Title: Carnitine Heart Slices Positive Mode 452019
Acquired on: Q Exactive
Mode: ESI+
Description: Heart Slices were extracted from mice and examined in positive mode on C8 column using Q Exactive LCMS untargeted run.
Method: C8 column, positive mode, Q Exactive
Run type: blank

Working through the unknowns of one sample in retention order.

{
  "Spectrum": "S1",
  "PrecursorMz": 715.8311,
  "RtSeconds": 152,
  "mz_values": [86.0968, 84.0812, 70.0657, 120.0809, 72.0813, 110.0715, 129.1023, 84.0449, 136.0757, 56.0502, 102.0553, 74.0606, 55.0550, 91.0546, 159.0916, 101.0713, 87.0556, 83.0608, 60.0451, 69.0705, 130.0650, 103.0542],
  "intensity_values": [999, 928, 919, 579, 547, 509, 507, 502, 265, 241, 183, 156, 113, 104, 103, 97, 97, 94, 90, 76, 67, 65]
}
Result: Small ions: 159.0916 C10H11N2+, 136.0757 C8H10NO+, 130.0650 C9H8N+, 129.1023 C6H13N2O+, 120.0809 C8H10N+, 110.0715 C5H8N3+, 103.0542 C8H7+, 102.0553 C4H8NO2+, 101.0713 C4H9N2O+, 91.0546 C7H7+, 87.0556 C3H7N2O+, 86.0968 C5H12N+, 84.0812 C5H10N+, 84.0449 C4H6NO+, 83.0608 C4H7N2+, 74.0606 C3H8NO+, 72.0813 C4H10N+, 70.0657 C4H8N+, 69.0705 C5H9+, 60.0451 C2H6NO+, 56.0502 C3H6N+, 55.0550 C4H7+. Often a marker: 136.0757 (tyrosine immonium), 120.0809 (phenylalanine immonium), 110.0715 (histidine immonium); isomers are possible. No confident formula. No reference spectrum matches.

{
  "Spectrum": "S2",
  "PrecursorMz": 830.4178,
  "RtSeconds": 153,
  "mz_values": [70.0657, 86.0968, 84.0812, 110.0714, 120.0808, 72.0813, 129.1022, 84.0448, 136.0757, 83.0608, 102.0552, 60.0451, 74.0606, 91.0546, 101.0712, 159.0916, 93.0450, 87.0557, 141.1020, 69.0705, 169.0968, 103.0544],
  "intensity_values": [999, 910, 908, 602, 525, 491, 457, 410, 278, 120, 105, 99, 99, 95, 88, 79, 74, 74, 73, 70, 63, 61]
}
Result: Small ions: 159.0916 C10H11N2+, 136.0757 C8H10NO+, 129.1022 C6H13N2O+, 120.0808 C8H10N+, 110.0714 C5H8N3+, 103.0544 C8H7+, 102.0552 C4H8NO2+, 101.0712 C4H9N2O+, 93.0450 C5H5N2+, 91.0546 C7H7+, 87.0557 C3H7N2O+, 86.0968 C5H12N+, 84.0812 C5H10N+, 84.0448 C4H6NO+, 83.0608 C4H7N2+, 74.0606 C3H8NO+, 72.0813 C4H10N+, 70.0657 C4H8N+, 69.0705 C5H9+, 60.0451 C2H6NO+. Often a marker: 136.0757 (tyrosine immonium), 120.0808 (phenylalanine immonium), 110.0714 (histidine immonium); isomers are possible. No confident formula. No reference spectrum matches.

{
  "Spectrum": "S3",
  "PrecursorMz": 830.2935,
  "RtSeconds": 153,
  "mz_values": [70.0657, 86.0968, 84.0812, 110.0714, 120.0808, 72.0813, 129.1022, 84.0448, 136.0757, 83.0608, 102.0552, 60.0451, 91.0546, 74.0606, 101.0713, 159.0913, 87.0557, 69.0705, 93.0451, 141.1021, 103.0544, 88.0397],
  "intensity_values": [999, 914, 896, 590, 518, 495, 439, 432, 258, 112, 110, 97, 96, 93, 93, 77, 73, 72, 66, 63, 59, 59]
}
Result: Small ions: 159.0913 C10H11N2+, 136.0757 C8H10NO+, 129.1022 C6H13N2O+, 120.0808 C8H10N+, 110.0714 C5H8N3+, 103.0544 C8H7+, 102.0552 C4H8NO2+, 101.0713 C4H9N2O+, 93.0451 C5H5N2+, 91.0546 C7H7+, 88.0397 C3H6NO2+, 87.0557 C3H7N2O+, 86.0968 C5H12N+, 84.0812 C5H10N+, 84.0448 C4H6NO+, 83.0608 C4H7N2+, 74.0606 C3H8NO+, 72.0813 C4H10N+, 70.0657 C4H8N+, 69.0705 C5H9+, 60.0451 C2H6NO+. Often a marker: 136.0757 (tyrosine immonium), 120.0808 (phenylalanine immonium), 110.0714 (histidine immonium); isomers are possible. No confident formula. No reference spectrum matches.

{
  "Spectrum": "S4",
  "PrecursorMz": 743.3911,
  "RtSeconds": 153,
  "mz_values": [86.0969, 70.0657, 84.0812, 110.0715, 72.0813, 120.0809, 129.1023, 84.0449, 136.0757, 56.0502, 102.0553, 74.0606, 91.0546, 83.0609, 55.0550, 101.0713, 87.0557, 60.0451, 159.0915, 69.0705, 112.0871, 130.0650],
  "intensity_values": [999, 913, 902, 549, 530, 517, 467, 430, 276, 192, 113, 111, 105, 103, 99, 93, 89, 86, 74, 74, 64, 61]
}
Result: Small ions: 159.0915 C10H11N2+, 136.0757 C8H10NO+, 130.0650 C9H8N+, 129.1023 C6H13N2O+, 120.0809 C8H10N+, 112.0871 C5H10N3+, 110.0715 C5H8N3+, 102.0553 C4H8NO2+, 101.0713 C4H9N2O+, 91.0546 C7H7+, 87.0557 C3H7N2O+, 86.0969 C5H12N+, 84.0812 C5H10N+, 84.0449 C4H6NO+, 83.0609 C4H7N2+, 74.0606 C3H8NO+, 72.0813 C4H10N+, 70.0657 C4H8N+, 69.0705 C5H9+, 60.0451 C2H6NO+, 56.0502 C3H6N+, 55.0550 C4H7+. Often a marker: 136.0757 (tyrosine immonium), 120.0809 (phenylalanine immonium), 110.0715 (histidine immonium); isomers are possible. Tentative formulas, best first: C31H59N4O16+, score 0.11. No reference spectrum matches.

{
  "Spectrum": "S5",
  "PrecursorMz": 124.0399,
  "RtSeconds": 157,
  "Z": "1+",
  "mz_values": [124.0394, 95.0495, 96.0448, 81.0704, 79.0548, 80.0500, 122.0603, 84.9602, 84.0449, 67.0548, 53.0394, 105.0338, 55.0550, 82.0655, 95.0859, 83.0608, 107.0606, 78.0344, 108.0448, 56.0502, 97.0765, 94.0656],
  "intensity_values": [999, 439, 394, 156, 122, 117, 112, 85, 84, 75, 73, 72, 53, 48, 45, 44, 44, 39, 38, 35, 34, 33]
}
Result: Composition C6H6NO2+; not identified further.

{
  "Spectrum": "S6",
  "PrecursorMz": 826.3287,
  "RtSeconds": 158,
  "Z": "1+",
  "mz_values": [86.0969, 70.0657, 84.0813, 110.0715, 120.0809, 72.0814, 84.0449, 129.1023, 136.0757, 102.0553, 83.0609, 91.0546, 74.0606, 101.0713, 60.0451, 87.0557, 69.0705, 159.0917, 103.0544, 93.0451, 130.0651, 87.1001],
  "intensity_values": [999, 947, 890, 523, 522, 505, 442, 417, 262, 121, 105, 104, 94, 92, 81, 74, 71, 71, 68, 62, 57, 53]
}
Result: Small ions: 159.0917 C10H11N2+, 136.0757 C8H10NO+, 130.0651 C9H8N+, 129.1023 C6H13N2O+, 120.0809 C8H10N+, 110.0715 C5H8N3+, 103.0544 C8H7+, 102.0553 C4H8NO2+, 101.0713 C4H9N2O+, 93.0451 C5H5N2+, 91.0546 C7H7+, 87.0557 C3H7N2O+, 86.0969 C5H12N+, 84.0813 C5H10N+, 84.0449 C4H6NO+, 83.0609 C4H7N2+, 74.0606 C3H8NO+, 72.0814 C4H10N+, 70.0657 C4H8N+, 69.0705 C5H9+, 60.0451 C2H6NO+. Often a marker: 136.0757 (tyrosine immonium), 120.0809 (phenylalanine immonium), 110.0715 (histidine immonium); isomers are possible. No confident formula. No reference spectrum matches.

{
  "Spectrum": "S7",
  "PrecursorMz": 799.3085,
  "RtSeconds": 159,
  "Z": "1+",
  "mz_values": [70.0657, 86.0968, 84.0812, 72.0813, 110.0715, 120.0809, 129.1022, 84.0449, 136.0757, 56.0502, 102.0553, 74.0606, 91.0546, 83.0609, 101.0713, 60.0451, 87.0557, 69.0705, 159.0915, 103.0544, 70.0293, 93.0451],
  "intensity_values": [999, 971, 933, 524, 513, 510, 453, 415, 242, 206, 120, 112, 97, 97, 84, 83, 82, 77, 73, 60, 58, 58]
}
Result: Small ions: 159.0915 C10H11N2+, 136.0757 C8H10NO+, 129.1022 C6H13N2O+, 120.0809 C8H10N+, 110.0715 C5H8N3+, 103.0544 C8H7+, 102.0553 C4H8NO2+, 101.0713 C4H9N2O+, 93.0451 C5H5N2+, 91.0546 C7H7+, 87.0557 C3H7N2O+, 86.0968 C5H12N+, 84.0812 C5H10N+, 84.0449 C4H6NO+, 83.0609 C4H7N2+, 74.0606 C3H8NO+, 72.0813 C4H10N+, 70.0657 C4H8N+, 70.0293 C3H4NO+, 69.0705 C5H9+, 60.0451 C2H6NO+, 56.0502 C3H6N+. Often a marker: 136.0757 (tyrosine immonium), 120.0809 (phenylalanine immonium), 110.0715 (histidine immonium); isomers are possible. No confident formula. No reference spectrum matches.

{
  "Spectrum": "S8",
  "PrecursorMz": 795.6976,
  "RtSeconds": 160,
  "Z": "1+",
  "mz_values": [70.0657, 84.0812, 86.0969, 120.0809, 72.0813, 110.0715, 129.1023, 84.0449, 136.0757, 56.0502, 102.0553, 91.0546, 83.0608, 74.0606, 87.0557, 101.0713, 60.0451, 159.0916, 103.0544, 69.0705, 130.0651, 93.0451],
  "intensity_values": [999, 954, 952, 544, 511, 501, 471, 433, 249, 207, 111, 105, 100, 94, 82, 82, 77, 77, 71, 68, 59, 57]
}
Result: Small ions: 159.0916 C10H11N2+, 136.0757 C8H10NO+, 130.0651 C9H8N+, 129.1023 C6H13N2O+, 120.0809 C8H10N+, 110.0715 C5H8N3+, 103.0544 C8H7+, 102.0553 C4H8NO2+, 101.0713 C4H9N2O+, 93.0451 C5H5N2+, 91.0546 C7H7+, 87.0557 C3H7N2O+, 86.0969 C5H12N+, 84.0812 C5H10N+, 84.0449 C4H6NO+, 83.0608 C4H7N2+, 74.0606 C3H8NO+, 72.0813 C4H10N+, 70.0657 C4H8N+, 69.0705 C5H9+, 60.0451 C2H6NO+, 56.0502 C3H6N+. Often a marker: 136.0757 (tyrosine immonium), 120.0809 (phenylalanine immonium), 110.0715 (histidine immonium); isomers are possible. No confident formula. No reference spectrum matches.

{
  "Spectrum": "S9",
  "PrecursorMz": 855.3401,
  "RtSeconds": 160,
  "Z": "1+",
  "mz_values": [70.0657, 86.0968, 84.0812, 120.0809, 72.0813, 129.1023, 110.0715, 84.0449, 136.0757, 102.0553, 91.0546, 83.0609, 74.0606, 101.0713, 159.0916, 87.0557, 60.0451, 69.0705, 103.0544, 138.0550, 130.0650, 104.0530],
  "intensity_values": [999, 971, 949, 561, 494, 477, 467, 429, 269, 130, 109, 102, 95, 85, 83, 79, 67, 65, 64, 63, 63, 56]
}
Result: Small ions: 159.0916 C10H11N2+, 138.0550 C7H8NO2+, 136.0757 C8H10NO+, 130.0650 C9H8N+, 129.1023 C6H13N2O+, 120.0809 C8H10N+, 110.0715 C5H8N3+, 103.0544 C8H7+, 102.0553 C4H8NO2+, 101.0713 C4H9N2O+, 91.0546 C7H7+, 87.0557 C3H7N2O+, 86.0968 C5H12N+, 84.0812 C5H10N+, 84.0449 C4H6NO+, 83.0609 C4H7N2+, 74.0606 C3H8NO+, 72.0813 C4H10N+, 70.0657 C4H8N+, 69.0705 C5H9+, 60.0451 C2H6NO+. Often a marker: 136.0757 (tyrosine immonium), 120.0809 (phenylalanine immonium), 110.0715 (histidine immonium); isomers are possible. No confident formula. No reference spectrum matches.

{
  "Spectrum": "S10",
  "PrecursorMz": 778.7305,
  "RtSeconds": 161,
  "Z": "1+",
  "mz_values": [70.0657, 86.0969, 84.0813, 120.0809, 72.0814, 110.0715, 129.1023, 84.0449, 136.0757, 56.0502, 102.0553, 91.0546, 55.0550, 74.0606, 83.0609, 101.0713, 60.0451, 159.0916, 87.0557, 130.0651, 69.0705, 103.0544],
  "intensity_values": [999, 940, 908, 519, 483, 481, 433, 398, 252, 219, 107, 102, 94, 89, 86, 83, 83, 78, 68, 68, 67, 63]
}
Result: Small ions: 159.0916 C10H11N2+, 136.0757 C8H10NO+, 130.0651 C9H8N+, 129.1023 C6H13N2O+, 120.0809 C8H10N+, 110.0715 C5H8N3+, 103.0544 C8H7+, 102.0553 C4H8NO2+, 101.0713 C4H9N2O+, 91.0546 C7H7+, 87.0557 C3H7N2O+, 86.0969 C5H12N+, 84.0813 C5H10N+, 84.0449 C4H6NO+, 83.0609 C4H7N2+, 74.0606 C3H8NO+, 72.0814 C4H10N+, 70.0657 C4H8N+, 69.0705 C5H9+, 60.0451 C2H6NO+, 56.0502 C3H6N+. Often a marker: 136.0757 (tyrosine immonium), 120.0809 (phenylalanine immonium), 110.0715 (histidine immonium); isomers are possible. No confident formula. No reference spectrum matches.

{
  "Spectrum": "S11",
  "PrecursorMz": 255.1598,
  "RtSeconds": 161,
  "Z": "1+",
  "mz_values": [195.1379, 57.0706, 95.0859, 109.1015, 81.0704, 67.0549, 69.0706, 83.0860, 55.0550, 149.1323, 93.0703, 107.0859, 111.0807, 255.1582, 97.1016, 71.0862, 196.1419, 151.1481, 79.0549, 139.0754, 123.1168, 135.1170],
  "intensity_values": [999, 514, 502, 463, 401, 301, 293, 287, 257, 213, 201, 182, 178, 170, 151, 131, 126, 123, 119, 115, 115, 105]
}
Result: Ion formula probably C14H23O4+. A better scan would help confirm this. Estimated probability 0.63.
Assigned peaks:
255.1582 C14H23O4+ (precursor)
195.1379 C12H19O2+ (loss of C2H4O2)
151.1481 C11H19+
149.1323 C11H17+
139.0754 C8H11O2+
135.1170 C10H15+
123.1168 C9H15+
111.0807 C7H11O+
109.1015 C8H13+
107.0859 C8H11+
97.1016 C7H13+
95.0859 C7H11+
93.0703 C7H9+
83.0860 C6H11+
81.0704 C6H9+
79.0549 C6H7+
71.0862 C5H11+
69.0706 C5H9+
67.0549 C5H7+
57.0706 C4H9+
55.0550 C4H7+

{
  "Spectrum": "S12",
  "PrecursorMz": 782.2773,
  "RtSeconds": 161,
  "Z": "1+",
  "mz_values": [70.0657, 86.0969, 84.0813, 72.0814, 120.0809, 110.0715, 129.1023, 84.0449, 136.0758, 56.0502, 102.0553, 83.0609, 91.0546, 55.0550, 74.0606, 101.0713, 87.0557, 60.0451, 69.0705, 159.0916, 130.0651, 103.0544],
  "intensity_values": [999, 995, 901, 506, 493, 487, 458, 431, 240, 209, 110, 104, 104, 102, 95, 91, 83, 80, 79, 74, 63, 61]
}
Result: Small ions: 159.0916 C10H11N2+, 136.0758 C8H10NO+, 130.0651 C9H8N+, 129.1023 C6H13N2O+, 120.0809 C8H10N+, 110.0715 C5H8N3+, 103.0544 C8H7+, 102.0553 C4H8NO2+, 101.0713 C4H9N2O+, 91.0546 C7H7+, 87.0557 C3H7N2O+, 86.0969 C5H12N+, 84.0813 C5H10N+, 84.0449 C4H6NO+, 83.0609 C4H7N2+, 74.0606 C3H8NO+, 72.0814 C4H10N+, 70.0657 C4H8N+, 69.0705 C5H9+, 60.0451 C2H6NO+, 56.0502 C3H6N+, 55.0550 C4H7+. Often a marker: 136.0758 (tyrosine immonium), 120.0809 (phenylalanine immonium), 110.0715 (histidine immonium); isomers are possible. No confident formula. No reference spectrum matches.

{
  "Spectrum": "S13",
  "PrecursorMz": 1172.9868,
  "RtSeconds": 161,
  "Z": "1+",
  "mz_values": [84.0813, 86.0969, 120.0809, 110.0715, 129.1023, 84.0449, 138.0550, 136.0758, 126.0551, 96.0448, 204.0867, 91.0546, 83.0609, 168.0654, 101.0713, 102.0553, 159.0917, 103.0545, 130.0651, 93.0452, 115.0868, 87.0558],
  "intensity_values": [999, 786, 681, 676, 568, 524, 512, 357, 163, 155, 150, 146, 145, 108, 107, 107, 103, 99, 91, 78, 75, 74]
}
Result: Small ions: 159.0917 C10H11N2+, 138.0550 C7H8NO2+, 136.0758 C8H10NO+, 130.0651 C9H8N+, 129.1023 C6H13N2O+, 126.0551 C6H8NO2+, 120.0809 C8H10N+, 115.0868 C5H11N2O+, 110.0715 C5H8N3+, 103.0545 C8H7+, 102.0553 C4H8NO2+, 101.0713 C4H9N2O+, 96.0448 C5H6NO+, 93.0452 C5H5N2+, 91.0546 C7H7+, 87.0558 C3H7N2O+, 86.0969 C5H12N+, 84.0813 C5H10N+, 84.0449 C4H6NO+, 83.0609 C4H7N2+. Often a marker: 136.0758 (tyrosine immonium), 120.0809 (phenylalanine immonium), 110.0715 (histidine immonium); isomers are possible. No confident formula. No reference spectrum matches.

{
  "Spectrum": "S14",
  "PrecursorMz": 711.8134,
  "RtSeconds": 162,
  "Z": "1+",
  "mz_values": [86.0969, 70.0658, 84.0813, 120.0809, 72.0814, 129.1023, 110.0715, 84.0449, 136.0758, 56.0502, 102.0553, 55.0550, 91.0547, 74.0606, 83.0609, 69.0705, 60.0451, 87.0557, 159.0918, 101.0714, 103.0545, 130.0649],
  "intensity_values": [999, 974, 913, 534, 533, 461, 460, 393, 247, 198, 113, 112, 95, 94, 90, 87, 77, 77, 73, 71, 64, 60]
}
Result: Small ions: 159.0918 C10H11N2+, 136.0758 C8H10NO+, 130.0649 C9H8N+, 129.1023 C6H13N2O+, 120.0809 C8H10N+, 110.0715 C5H8N3+, 103.0545 C8H7+, 102.0553 C4H8NO2+, 101.0714 C4H9N2O+, 91.0547 C7H7+, 87.0557 C3H7N2O+, 86.0969 C5H12N+, 84.0813 C5H10N+, 84.0449 C4H6NO+, 83.0609 C4H7N2+, 74.0606 C3H8NO+, 72.0814 C4H10N+, 70.0658 C4H8N+, 69.0705 C5H9+, 60.0451 C2H6NO+. Often a marker: 136.0758 (tyrosine immonium), 120.0809 (phenylalanine immonium), 110.0715 (histidine immonium); isomers are possible. No confident formula. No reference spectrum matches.

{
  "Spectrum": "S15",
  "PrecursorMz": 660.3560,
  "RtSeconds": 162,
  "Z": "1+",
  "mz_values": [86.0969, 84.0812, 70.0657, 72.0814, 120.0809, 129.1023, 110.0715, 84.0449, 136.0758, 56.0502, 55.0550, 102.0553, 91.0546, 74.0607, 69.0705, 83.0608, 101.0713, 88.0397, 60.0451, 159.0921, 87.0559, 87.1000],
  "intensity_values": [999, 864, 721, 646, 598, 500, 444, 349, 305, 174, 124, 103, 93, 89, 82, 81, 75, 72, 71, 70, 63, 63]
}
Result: Ion formula probably C28H50N7O11+. The call may need more than this one scan. Estimated probability 0.58.
Assigned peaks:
159.0921 C10H11N2+
136.0758 C8H10NO+
129.1023 C6H13N2O+
120.0809 C8H10N+
110.0715 C5H8N3+
102.0553 C4H8NO2+
101.0713 C4H9N2O+
91.0546 C7H7+
88.0397 C3H6NO2+
87.0559 C3H7N2O+
86.0969 C5H12N+
84.0812 C5H10N+
84.0449 C4H6NO+
83.0608 C4H7N2+
74.0607 C3H8NO+
72.0814 C4H10N+
70.0657 C4H8N+
69.0705 C5H9+
60.0451 C2H6NO+
56.0502 C3H6N+
55.0550 C4H7+
